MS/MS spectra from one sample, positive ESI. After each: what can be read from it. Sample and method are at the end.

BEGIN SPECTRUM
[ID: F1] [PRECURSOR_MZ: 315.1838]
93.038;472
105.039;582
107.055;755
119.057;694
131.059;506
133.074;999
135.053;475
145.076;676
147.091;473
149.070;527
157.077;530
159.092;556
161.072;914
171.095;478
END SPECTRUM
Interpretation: Low-mass fragments fit 157.077 C10H9N2+, 145.076 C9H9N2+. Eluted at 1.9 min.

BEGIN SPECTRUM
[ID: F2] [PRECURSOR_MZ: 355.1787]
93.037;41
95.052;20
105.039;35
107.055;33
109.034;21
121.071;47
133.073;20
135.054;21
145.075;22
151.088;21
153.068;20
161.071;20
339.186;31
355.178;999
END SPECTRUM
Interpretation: Low-mass fragments fit 145.075 C9H9N2+. Eluted at 2.1 min.

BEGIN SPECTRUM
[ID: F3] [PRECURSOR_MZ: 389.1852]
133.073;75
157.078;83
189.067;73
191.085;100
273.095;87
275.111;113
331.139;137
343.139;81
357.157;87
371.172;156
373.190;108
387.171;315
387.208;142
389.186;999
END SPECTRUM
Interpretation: Mass differences fit CH4O to 357.157. Eluted at 2.1 min.

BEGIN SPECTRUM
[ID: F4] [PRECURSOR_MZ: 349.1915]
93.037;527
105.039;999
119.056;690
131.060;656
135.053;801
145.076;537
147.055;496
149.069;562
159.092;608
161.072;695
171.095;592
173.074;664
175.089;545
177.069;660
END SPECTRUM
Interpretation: Low-mass fragments fit 145.076 C9H9N2+. Eluted at 2.2 min.

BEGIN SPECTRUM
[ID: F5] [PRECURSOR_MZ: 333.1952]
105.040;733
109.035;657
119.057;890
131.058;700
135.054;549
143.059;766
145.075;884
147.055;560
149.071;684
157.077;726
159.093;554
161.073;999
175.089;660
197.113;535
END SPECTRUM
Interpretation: Unassigned. Eluted at 2.3 min.

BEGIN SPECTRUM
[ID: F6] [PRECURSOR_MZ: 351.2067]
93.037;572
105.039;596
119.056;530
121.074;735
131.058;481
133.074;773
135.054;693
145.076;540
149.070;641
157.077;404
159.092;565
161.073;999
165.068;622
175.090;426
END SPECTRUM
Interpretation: Low-mass fragments fit 145.076 C9H9N2+. Eluted at 2.4 min.

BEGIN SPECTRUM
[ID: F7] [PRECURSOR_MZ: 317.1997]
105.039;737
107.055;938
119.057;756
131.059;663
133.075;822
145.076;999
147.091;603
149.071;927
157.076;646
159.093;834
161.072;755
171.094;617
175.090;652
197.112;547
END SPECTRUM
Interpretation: Low-mass fragments fit 157.076 C10H9N2+, 145.076 C9H9N2+. Eluted at 2.5 min.

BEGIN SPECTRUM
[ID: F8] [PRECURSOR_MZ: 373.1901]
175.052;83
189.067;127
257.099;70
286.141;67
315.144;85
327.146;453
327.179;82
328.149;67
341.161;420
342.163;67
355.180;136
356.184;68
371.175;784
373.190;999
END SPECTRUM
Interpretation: Mass differences fit H2O to 355.180. Eluted at 2.5 min.

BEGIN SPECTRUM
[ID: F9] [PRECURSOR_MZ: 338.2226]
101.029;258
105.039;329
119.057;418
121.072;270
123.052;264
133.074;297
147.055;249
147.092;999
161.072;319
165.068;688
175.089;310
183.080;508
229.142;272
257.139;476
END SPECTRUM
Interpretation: Unknown. Eluted at 2.5 min.

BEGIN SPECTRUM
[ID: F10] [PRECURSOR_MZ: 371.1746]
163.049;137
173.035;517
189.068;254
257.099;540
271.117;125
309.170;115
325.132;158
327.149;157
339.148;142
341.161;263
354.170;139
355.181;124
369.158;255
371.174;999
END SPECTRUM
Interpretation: Mass differences fit CH4O to 339.148, C2H6O to 325.132. Eluted at 2.5 min.

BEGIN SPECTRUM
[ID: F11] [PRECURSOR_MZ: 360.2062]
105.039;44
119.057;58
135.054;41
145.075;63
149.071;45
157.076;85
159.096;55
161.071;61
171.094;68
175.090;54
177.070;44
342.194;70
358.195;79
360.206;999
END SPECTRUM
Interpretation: Mass differences fit H2O to 342.194. Low-mass fragments fit 157.076 C10H9N2+. Eluted at 2.6 min.

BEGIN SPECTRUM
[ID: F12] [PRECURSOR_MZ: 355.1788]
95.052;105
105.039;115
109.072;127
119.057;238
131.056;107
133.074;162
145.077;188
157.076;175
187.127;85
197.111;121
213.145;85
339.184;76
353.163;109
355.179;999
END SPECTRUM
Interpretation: Low-mass fragments fit 157.076 C10H9N2+. Eluted at 2.7 min.

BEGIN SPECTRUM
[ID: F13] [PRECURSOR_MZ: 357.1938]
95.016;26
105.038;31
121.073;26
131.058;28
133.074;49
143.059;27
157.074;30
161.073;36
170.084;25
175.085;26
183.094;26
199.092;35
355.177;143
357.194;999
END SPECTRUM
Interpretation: Tentative formulas, best first: C17H30N2O4P+ (45% of fragment height). Eluted at 2.7 min.

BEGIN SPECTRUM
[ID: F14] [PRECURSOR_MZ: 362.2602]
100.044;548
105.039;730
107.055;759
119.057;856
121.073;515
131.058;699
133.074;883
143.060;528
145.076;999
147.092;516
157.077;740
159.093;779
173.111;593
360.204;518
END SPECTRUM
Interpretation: Low-mass fragments fit 145.076 C9H9N2+, 143.060 C9H7N2+. Eluted at 2.8 min.

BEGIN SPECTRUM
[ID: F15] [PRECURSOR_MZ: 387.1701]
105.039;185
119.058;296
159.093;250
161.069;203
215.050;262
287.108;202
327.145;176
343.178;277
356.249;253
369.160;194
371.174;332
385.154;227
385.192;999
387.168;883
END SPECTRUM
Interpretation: Mass differences fit H2O to 369.160. Eluted at 2.9 min.

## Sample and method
Organism: Sarcophyton glaucum
Instrument: maXis
Setting: marine, 5-30 m depth
Method: C18 reverse phase, ESI positive, maXis
Extract: dichloromethane-methanol (1:1)
Material: soft coral, dried
Study: Indonesian Marine Soft Coral in Sabang Island 2020
